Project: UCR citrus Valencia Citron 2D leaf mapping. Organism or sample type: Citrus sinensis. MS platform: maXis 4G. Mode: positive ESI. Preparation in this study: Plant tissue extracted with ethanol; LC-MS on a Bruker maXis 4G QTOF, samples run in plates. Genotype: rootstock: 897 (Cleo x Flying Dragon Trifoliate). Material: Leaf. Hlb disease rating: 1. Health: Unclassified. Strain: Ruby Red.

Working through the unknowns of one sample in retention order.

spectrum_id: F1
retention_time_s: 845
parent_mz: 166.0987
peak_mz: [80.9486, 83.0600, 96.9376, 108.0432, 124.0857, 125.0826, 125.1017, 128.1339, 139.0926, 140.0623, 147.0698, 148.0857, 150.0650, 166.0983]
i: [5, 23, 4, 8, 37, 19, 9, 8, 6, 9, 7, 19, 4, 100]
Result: Ion formula probably C8H12N3O+. This scan alone may not settle the call.
Peak assignments: 83.0600: C4H7N2+ loss of C4H5NO | 108.0432: C6H6NO+ loss of C2H6N2 | 124.0857: C6H10N3+ loss of C2H2O | 148.0857: C8H10N3+ loss of H2O | 150.0650: C7H8N3O+ loss of CH4 | 166.0983: precursor

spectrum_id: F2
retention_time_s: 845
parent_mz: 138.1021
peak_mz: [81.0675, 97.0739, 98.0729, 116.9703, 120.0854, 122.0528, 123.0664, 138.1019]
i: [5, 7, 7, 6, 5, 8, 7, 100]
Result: Ion formula probably C7H12N3+. This scan alone may not settle the call.

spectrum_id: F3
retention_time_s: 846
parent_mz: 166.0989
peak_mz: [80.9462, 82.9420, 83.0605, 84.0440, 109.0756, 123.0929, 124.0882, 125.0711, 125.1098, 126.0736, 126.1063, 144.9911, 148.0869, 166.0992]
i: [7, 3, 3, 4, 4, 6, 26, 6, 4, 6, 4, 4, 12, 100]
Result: Precursor loses H2O to 148.0869, C2H2O to 124.0882, HNCO to 123.0929. Low-mass fragments fit 83.0605 C4H7N2+. Ranked ion formulas (unconfirmed): C6H17NO2P+ (score 0.10, explains 43%). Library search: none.

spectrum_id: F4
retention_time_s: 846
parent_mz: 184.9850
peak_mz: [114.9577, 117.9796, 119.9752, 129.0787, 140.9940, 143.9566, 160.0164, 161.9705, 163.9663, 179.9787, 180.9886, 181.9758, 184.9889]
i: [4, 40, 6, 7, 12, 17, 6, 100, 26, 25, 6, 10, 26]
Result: Likely inorganic or metal-containing ion.

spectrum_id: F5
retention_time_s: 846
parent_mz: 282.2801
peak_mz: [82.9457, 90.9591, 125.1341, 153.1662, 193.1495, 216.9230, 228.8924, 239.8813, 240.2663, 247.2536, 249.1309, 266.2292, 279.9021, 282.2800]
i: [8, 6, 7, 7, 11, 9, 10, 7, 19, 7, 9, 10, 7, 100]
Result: Ion formula probably C18H36NO+.

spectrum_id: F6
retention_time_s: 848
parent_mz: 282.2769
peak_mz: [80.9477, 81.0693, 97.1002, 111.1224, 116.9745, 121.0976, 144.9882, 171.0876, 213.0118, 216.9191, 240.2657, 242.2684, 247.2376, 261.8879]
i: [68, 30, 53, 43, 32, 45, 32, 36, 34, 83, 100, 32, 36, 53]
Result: Precursor loses H2O + NH3 to 247.2376, C2H2O to 240.2657. Low-mass fragments fit 97.1002 C7H13+. No confident formula. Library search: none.

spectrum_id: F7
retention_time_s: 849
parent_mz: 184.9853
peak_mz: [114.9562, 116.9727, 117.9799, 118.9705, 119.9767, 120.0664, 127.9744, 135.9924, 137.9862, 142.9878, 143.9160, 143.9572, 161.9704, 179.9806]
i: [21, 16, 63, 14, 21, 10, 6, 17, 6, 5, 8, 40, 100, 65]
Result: Likely inorganic or metal-containing ion.

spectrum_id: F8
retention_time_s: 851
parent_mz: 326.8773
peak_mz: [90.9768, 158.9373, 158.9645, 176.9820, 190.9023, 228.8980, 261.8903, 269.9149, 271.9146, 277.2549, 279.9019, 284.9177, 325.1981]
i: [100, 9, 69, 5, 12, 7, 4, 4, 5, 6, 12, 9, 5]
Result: Likely inorganic or metal-containing ion. This scan alone may not settle the call.

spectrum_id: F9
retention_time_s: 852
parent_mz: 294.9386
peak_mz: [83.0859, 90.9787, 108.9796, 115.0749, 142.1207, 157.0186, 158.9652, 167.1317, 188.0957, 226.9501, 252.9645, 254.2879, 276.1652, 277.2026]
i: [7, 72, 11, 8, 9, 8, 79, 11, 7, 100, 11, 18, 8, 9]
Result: Reads as salt cluster ion (C4O4F6Na3+).

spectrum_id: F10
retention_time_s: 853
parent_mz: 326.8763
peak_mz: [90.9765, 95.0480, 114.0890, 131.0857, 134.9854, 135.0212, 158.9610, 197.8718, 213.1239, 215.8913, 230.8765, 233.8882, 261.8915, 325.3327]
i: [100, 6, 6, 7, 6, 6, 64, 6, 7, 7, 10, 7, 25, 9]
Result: Likely inorganic or metal-containing ion. This scan alone may not settle the call.

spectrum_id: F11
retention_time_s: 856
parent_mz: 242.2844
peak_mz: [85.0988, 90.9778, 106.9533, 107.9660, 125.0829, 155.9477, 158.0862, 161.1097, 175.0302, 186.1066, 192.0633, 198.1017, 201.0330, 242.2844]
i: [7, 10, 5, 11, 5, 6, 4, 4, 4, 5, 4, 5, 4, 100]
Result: Ion formula probably C16H36N+.

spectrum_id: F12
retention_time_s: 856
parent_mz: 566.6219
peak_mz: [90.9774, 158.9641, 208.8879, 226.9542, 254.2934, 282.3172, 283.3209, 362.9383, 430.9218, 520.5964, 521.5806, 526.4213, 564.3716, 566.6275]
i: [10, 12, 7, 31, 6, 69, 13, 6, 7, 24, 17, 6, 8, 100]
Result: Ion formula probably C38H80NO+.

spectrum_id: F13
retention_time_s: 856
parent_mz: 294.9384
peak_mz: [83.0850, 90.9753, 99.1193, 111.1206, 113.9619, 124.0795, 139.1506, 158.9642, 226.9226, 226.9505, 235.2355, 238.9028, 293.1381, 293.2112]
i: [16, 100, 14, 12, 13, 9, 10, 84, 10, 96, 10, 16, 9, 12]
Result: Likely inorganic or metal-containing ion.

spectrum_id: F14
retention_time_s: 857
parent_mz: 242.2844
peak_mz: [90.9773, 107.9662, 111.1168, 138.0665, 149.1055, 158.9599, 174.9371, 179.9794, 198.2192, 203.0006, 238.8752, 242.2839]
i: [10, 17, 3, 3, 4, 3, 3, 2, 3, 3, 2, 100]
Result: Ion formula probably C16H36N+.

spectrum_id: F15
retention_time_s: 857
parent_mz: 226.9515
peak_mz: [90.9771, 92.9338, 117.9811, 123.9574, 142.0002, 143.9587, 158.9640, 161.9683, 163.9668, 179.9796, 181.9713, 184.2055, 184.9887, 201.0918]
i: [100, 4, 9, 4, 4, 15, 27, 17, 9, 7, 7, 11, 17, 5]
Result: Likely inorganic or metal-containing ion.

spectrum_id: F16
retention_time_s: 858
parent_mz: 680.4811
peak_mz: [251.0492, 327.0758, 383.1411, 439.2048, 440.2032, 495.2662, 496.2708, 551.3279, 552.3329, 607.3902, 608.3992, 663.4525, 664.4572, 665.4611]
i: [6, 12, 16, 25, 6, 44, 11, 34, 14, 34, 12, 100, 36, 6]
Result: Likely Tris(2,4-di-tert-butylphenyl)phosphate, CC(C)(C)c1ccc(OP(=O)(Oc2ccc(C(C)(C)C)cc2C(C)(C)C)Oc2ccc(C(C)(C)C)cc2C(C)(C)C)c(C(C)(C)C)c1 (C42H63O4P, [M+NH4]+). Likely class: Organic phosphoric acids and derivatives.
Ranked candidates for C42H63O4P [M+NH4]+: Tris(2,4-di-tert-butylphenyl)phosphate, CC(C)(C)c1ccc(OP(=O)(Oc2ccc(C(C)(C)C)cc2C(C)(C)C)Oc2ccc(C(C)(C)C)cc2C(C)(C)C)c(C(C)(C)C)c1, p=78% | none of these, p=22%
Peak assignments: 327.0758: C18H16O4P+ | 383.1411: C22H24O4P+ | 439.2048: C26H32O4P+ | 495.2662: C30H40O4P+ | 551.3279: C34H48O4P+ | 607.3902: C38H56O4P+ loss of C4H11N | 663.4525: C42H64O4P+ loss of NH3

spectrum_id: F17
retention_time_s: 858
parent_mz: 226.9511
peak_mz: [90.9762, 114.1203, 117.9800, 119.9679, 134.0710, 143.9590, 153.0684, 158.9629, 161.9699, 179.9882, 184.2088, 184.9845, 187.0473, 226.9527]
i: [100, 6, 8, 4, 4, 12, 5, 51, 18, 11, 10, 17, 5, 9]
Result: Likely inorganic or metal-containing ion.

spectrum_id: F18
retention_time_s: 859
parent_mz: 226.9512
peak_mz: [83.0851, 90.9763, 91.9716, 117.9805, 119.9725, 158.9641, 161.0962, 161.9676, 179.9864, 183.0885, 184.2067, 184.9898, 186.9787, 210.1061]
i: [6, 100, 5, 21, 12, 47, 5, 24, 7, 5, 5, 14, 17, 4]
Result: Likely inorganic or metal-containing ion.

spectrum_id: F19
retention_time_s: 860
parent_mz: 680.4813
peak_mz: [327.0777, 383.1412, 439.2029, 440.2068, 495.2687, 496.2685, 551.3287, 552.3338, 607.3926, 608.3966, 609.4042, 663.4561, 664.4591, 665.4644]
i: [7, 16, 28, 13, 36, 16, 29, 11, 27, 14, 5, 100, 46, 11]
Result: Likely Tris(2,4-di-tert-butylphenyl)phosphate, CC(C)(C)c1ccc(OP(=O)(Oc2ccc(C(C)(C)C)cc2C(C)(C)C)Oc2ccc(C(C)(C)C)cc2C(C)(C)C)c(C(C)(C)C)c1 (C42H63O4P, [M+NH4]+). Likely class: Organic phosphoric acids and derivatives.
Ranked candidates for C42H63O4P [M+NH4]+: Tris(2,4-di-tert-butylphenyl)phosphate, CC(C)(C)c1ccc(OP(=O)(Oc2ccc(C(C)(C)C)cc2C(C)(C)C)Oc2ccc(C(C)(C)C)cc2C(C)(C)C)c(C(C)(C)C)c1, p=83% | none of these, p=17%
Peak assignments: 383.1412: C22H24O4P+ | 439.2029: C26H32O4P+ | 495.2687: C30H40O4P+ | 551.3287: C34H48O4P+ | 607.3926: C38H56O4P+ loss of C4H11N | 609.4042: C38H58O4P+ loss of C4H9N | 663.4561: C42H64O4P+ loss of NH3

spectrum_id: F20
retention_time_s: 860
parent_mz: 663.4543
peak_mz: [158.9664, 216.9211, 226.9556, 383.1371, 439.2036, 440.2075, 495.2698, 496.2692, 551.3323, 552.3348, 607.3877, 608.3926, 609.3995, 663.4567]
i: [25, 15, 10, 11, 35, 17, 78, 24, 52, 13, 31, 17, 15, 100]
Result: Likely Tris(2,4-di-tert-butylphenyl)phosphate, CC(C)(C)c1ccc(OP(=O)(Oc2ccc(C(C)(C)C)cc2C(C)(C)C)Oc2ccc(C(C)(C)C)cc2C(C)(C)C)c(C(C)(C)C)c1 (C42H63O4P, [M+H]+). Likely class: Organic phosphoric acids and derivatives.
Ranked candidates for C42H63O4P [M+H]+: Tris(2,4-di-tert-butylphenyl)phosphate, CC(C)(C)c1ccc(OP(=O)(Oc2ccc(C(C)(C)C)cc2C(C)(C)C)Oc2ccc(C(C)(C)C)cc2C(C)(C)C)c(C(C)(C)C)c1, p=79% | none of these, p=21%
Peak assignments: 383.1371: C22H24O4P+ | 439.2036: C26H32O4P+ | 551.3323: C34H48O4P+ | 607.3877: C38H56O4P+ loss of C4H8 | 663.4567: precursor

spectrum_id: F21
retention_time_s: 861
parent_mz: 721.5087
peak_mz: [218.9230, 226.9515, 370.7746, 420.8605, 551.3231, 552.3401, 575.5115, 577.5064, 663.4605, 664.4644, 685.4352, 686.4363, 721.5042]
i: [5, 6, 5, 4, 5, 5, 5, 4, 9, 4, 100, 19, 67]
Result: Ion formula probably C44H70N2O4P+. This ion alone may not settle the call. Much of the strong signal is not assigned to this ion.

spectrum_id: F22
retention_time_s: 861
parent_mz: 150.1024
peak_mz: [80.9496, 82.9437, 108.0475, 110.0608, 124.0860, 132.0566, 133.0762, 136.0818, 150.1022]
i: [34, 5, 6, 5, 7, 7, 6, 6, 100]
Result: Ion formula probably C8H12N3+. This scan alone may not settle the call.

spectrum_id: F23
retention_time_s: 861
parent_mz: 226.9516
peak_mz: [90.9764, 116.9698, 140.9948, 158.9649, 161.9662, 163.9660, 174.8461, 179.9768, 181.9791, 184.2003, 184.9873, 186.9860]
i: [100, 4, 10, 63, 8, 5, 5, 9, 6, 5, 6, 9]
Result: Likely inorganic or metal-containing ion.

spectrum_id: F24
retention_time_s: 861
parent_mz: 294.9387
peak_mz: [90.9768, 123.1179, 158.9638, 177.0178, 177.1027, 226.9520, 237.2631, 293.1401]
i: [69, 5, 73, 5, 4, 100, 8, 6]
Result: Reads as salt cluster ion (C4O4F6Na3+).

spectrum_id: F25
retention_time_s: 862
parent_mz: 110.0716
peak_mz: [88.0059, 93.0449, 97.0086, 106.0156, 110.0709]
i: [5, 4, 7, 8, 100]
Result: C5H8N3+; most likely C5H7N3 as [M+H]+. No structure assigned.

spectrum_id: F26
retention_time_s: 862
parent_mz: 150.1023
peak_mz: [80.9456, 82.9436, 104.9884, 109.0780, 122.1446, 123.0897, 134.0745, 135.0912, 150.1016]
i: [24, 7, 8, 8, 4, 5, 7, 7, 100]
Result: Ion formula probably C8H12N3+. This scan alone may not settle the call.

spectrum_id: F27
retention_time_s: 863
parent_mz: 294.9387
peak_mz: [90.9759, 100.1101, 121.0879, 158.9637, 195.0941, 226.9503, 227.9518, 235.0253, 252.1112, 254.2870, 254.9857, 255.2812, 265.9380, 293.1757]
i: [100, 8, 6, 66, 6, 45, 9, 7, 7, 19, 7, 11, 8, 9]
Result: Likely inorganic or metal-containing ion.

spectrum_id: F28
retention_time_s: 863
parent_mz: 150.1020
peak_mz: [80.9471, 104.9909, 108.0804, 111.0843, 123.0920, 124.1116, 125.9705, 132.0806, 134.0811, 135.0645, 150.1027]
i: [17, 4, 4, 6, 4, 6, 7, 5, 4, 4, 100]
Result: Ion formula probably C8H12N3+. This scan alone may not settle the call.

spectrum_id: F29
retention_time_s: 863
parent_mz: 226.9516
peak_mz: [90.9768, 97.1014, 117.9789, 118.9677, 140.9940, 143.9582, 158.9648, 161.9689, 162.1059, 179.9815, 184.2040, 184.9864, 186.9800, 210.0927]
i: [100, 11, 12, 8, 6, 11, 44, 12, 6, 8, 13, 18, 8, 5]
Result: Likely inorganic or metal-containing ion. This scan alone may not settle the call.
